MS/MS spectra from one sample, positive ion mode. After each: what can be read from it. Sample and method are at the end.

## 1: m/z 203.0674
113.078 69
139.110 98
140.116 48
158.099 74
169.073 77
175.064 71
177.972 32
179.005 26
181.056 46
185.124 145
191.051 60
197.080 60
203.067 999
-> Tentative composition C10H12NaO3+. Another ion of the same compound would help confirm this. RT = 3.5 min

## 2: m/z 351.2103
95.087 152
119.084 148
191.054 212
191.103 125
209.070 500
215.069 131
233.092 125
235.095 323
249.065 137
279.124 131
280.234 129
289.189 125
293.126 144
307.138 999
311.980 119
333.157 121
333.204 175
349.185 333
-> Neutral losses: H2O to 333.204. By mass alone: 95.087 C7H11+. Formula: undetermined. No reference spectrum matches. RT = 3.4 min

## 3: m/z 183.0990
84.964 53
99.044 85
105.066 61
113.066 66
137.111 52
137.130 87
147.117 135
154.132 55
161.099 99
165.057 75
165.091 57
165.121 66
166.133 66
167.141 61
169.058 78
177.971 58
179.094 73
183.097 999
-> Tentative composition C6H11N6O+. A better scan would help confirm this. RT = 3.4 min

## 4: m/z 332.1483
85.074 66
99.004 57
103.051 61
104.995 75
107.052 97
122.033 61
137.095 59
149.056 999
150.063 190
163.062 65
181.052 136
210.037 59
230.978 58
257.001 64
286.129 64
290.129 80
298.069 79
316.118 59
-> Tentative composition C18H22NO5+. A better scan would help confirm this. Some main peaks are unassigned, so the spectrum may be mixed. RT = 3.5 min

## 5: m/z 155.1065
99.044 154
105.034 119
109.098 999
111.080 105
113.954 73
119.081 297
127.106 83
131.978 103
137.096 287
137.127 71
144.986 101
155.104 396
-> The ion is C9H15O2+. A better scan would help confirm this. RT = 3.4 min

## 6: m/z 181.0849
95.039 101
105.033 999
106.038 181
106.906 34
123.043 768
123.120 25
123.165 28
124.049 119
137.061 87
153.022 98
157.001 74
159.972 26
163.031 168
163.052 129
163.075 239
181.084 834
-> Likely formula C10H12O3 ([M+H]+, ion C10H13O3+). A better scan would help confirm this. (p = 0.88). RT = 3.5 min.
Candidates for C10H12O3 [M+H]+, with the chance of each: 3-hydroxypropyl benzoate, O=C(OCCCO)c1ccccc1: 0.06; 2-hydroxypropyl benzoate, CC(O)COC(=O)c1ccccc1: 0.06; 1-hydroxypropan-2-yl benzoate, CC(CO)OC(=O)c1ccccc1: 0.03; not listed: 0.85
Peaks: m/z 105.033 C7H5O+ loss of C3H8O2; m/z 123.043 C7H7O2+ loss of C3H6O; m/z 137.061 C8H9O2+ loss of C2H4O; m/z 163.075 C10H11O2+ loss of H2O

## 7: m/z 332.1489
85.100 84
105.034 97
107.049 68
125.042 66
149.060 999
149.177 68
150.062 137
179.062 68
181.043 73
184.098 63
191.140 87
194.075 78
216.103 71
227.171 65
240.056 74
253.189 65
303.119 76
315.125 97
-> Tentative composition C18H22NO5+. (p = 0.79). RT = 3.2 min.
Peaks: m/z 85.100 C6H13+; m/z 105.034 C7H5O+; m/z 107.049 C7H7O+; m/z 149.060 C9H9O2+; m/z 184.098 C9H14NO3+; m/z 216.103 C13H14NO2+; m/z 315.125 C18H19O5+ loss of NH3

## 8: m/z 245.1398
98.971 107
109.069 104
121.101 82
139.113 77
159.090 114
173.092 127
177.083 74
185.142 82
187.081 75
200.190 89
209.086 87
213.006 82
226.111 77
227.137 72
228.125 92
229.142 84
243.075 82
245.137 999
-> Tentative composition C12H21O5+. A better scan would help confirm this. RT = 3.2 min

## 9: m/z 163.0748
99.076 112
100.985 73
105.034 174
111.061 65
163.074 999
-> Likely formula C10H10O2 ([M+H]+, ion C10H11O2+). RT = 3.5 min

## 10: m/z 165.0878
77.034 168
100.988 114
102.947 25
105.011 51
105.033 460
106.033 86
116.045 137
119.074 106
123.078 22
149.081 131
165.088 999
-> The ion is C8H14NaO2+. Another ion of the same compound would help confirm this. RT = 3.4 min

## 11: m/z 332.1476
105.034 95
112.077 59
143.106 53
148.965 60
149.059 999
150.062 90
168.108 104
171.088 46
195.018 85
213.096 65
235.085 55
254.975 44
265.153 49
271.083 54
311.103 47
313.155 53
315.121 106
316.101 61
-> Tentative composition C18H22NO5+. (p = 0.67). RT = 3.4 min.
Peaks: m/z 105.034 C7H5O+; m/z 112.077 C6H10NO+; m/z 143.106 C8H15O2+; m/z 149.059 C9H9O2+; m/z 315.121 C18H19O5+ loss of NH3

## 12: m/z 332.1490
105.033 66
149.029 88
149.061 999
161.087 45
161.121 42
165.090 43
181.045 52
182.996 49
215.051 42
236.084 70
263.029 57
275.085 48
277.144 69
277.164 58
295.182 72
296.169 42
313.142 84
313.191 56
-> Tentative composition C18H22NO5+. A better scan would help confirm this. (p = 0.80). RT = 3.4 min.
Peaks: m/z 105.033 C7H5O+; m/z 149.061 C9H9O2+; m/z 165.090 C10H13O2+; m/z 277.144 C16H21O4+ loss of C2HNO

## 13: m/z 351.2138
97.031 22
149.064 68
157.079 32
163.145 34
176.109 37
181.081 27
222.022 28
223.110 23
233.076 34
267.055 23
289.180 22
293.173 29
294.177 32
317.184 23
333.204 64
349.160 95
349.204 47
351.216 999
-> Tentative composition C18H32NaO5+. The call may need more than this one scan. RT = 3.4 min

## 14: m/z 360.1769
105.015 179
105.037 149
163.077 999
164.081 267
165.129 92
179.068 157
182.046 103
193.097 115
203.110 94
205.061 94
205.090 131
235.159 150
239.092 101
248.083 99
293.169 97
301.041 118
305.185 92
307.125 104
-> [M+NH4]+ of C20H22O5; probably Di(propylene glycol) dibenzoate, CC(COCC(C)OC(=O)c1ccccc1)OC(=O)c1ccccc1 or a near isomer. Likely class: Benzene and substituted derivatives. A better scan would help confirm this. (p = 0.77). RT = 3.5 min.
Candidates for C20H22O5 [M+NH4]+, with the chance of each: Di(propylene glycol) dibenzoate, CC(COCC(C)OC(=O)c1ccccc1)OC(=O)c1ccccc1: 0.42; 2-(2-benzoyloxypropoxy)propyl benzoate, CC(COC(=O)c1ccccc1)OCC(C)OC(=O)c1ccccc1: 0.17; 2-(1-benzoyloxypropan-2-yloxy)propyl benzoate, CC(COC(=O)c1ccccc1)OC(C)COC(=O)c1ccccc1: 0.09; 3-(3-benzoyloxypropoxy)propyl benzoate, O=C(OCCCOCCCOC(=O)c1ccccc1)c1ccccc1: 0.07; not listed: 0.25
Peaks: m/z 163.077 C10H11O2+; m/z 165.129 C11H17O+; m/z 179.068 C10H11O3+; m/z 182.046 C8H8NO4+; m/z 239.092 C12H15O5+

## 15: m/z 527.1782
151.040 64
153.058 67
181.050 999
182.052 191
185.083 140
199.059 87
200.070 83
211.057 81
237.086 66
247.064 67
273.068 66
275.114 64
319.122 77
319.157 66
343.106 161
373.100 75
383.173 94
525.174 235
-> Likely formula C24H30O13 ([M+H]+, ion C24H31O13+). A better scan would help confirm this. (p = 0.74). RT = 3.3 min.
Candidates for C24H30O13 [M+H]+, with the chance of each: COc1cc(C(=O)OCC2OC(Oc3cc(OC)c(OC)c(OC)c3)C(O)C(O)C2O)cc(OC)c1O: 0.12; not listed: 0.88
Peaks: m/z 151.040 C8H7O3+; m/z 181.050 C9H9O4+; m/z 199.059 C9H11O5+; m/z 247.064 C6H15O10+; m/z 275.114 C12H19O7+; m/z 319.122 C10H23O11+; m/z 319.157 C18H23O5+; m/z 343.106 C15H19O9+; m/z 373.100 C12H21O13+; m/z 383.173 C19H27O8+

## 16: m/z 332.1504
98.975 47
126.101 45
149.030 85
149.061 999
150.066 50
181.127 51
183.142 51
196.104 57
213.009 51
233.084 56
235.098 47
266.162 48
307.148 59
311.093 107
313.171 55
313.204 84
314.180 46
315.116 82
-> Tentative composition C18H22NO5+. A better scan would help confirm this. (p = 0.82). RT = 3.4 min.
Peaks: m/z 149.061 C9H9O2+; m/z 235.098 C13H15O4+ loss of C5H7NO

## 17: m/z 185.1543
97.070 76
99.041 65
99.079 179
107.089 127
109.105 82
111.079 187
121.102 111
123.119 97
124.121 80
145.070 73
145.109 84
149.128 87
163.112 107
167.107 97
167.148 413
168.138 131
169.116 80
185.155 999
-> Tentative composition C11H21O2+. RT = 3.2 min

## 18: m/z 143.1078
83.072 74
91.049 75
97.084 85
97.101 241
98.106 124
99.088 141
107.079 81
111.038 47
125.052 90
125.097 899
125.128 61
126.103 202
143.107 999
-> Likely formula C8H14O2 ([M+H]+, ion C8H15O2+). Likely class: Lactones. A better scan would help confirm this. (p = 0.92). RT = 3.4 min.
Candidates for C8H14O2 [M+H]+, with the chance of each: CCCC1CCCC(=O)O1: 0.34; gamma-Octanolactone, CCCCC1CCC(=O)O1: 0.11; not listed: 0.55
Peaks: m/z 97.101 C7H13+ loss of CH2O2; m/z 125.097 C8H13O+ loss of H2O; m/z 143.107 C8H15O2+ (precursor)

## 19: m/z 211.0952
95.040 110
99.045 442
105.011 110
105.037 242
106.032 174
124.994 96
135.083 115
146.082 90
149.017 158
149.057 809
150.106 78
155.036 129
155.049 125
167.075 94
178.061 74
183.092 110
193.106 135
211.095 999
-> The ion is C11H15O4+. A better scan would help confirm this. Some main peaks are unassigned, so the spectrum may be mixed. RT = 3.2 min

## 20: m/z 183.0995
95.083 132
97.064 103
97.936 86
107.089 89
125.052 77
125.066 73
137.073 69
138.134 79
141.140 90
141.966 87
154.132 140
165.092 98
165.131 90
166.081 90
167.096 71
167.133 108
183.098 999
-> Tentative composition C6H11N6O+. A better scan would help confirm this. RT = 3.2 min

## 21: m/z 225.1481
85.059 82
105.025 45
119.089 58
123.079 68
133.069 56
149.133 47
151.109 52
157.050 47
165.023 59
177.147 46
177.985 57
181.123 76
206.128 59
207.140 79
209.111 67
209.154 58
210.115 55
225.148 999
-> Tentative composition C13H21O3+. A better scan would help confirm this. RT = 3.2 min

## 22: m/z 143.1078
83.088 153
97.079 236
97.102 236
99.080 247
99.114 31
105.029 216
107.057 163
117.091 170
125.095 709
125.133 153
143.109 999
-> Neutral losses: CH2O2 to 97.102, C2H4O2 to 83.088. By mass alone: 97.102 C7H13+. Formula: undetermined. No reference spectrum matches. RT = 3.4 min

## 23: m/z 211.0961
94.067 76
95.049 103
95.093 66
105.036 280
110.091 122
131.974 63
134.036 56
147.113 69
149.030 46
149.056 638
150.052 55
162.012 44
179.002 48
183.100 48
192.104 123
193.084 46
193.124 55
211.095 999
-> The ion is C11H15O4+. A better scan would help confirm this. RT = 3.2 min

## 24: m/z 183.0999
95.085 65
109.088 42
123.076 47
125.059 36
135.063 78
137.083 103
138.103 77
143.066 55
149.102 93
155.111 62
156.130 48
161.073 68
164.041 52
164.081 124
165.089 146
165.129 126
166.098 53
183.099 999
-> Tentative composition C10H15O3+. A better scan would help confirm this. RT = 3.4 min

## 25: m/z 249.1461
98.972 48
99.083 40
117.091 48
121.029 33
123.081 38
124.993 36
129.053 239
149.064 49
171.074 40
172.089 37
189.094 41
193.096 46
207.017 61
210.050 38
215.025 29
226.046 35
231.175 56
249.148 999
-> Tentative composition C13H22NaO3+. Another ion of the same compound would help confirm this. RT = 3.4 min

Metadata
Source given for the study: environmental samples
Instrument: maXis
Study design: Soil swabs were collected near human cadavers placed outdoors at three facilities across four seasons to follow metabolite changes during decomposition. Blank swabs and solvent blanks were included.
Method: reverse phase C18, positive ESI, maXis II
Material: soil swab near human cadaver
Setting: semi-arid steppe facility
Treatment: cadaver decomposition
Data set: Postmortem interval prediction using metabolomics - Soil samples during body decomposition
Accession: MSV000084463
